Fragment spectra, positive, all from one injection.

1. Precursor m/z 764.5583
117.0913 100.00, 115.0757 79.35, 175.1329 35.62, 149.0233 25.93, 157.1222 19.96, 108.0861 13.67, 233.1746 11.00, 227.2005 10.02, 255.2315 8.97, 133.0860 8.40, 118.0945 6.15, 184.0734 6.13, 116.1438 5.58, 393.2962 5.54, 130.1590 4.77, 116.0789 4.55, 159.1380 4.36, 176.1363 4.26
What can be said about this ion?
By mass alone: 117.0913 C6H13O2+, 116.1438 C7H18N+, 115.0757 C6H11O2+. RT 3972 s.

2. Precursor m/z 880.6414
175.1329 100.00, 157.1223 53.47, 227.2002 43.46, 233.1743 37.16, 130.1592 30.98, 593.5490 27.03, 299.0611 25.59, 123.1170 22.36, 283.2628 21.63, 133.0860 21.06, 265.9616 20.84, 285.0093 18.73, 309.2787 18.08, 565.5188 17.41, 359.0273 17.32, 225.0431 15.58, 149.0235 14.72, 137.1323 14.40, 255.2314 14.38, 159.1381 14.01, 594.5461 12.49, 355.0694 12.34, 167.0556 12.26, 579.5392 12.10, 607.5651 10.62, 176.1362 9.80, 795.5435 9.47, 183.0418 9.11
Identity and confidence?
By mass alone: 130.1592 C8H20N+, 123.1170 C9H15+. RT 3972 s.

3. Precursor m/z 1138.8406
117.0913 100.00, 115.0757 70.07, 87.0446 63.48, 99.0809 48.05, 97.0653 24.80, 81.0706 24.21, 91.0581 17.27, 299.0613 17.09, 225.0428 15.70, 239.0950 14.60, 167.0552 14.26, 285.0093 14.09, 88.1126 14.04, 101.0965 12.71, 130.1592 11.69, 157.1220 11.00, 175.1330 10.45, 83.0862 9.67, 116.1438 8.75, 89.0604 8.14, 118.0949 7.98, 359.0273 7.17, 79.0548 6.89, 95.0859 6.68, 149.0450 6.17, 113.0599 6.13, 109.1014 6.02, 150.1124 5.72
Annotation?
By mass alone: 149.0450 C5H9O5+, 130.1592 C8H20N+, 117.0913 C6H13O2+, 116.1438 C7H18N+, 115.0757 C6H11O2+, 113.0599 C6H9O2+, 109.1014 C8H13+, 101.0965 C6H13O+, 99.0809 C6H11O+, 97.0653 C6H9O+, 95.0859 C7H11+, 89.0604 C4H9O2+, 88.1126 C5H14N+, 87.0446 C4H7O2+, 83.0862 C6H11+, 81.0706 C6H9+, 79.0548 C6H7+. RT 3973 s.

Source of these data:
Organism: Theonella swinhoei
Mass spectrometer: Q Exactive
Material: whole sponge
Strain: yellow chemotype
Project: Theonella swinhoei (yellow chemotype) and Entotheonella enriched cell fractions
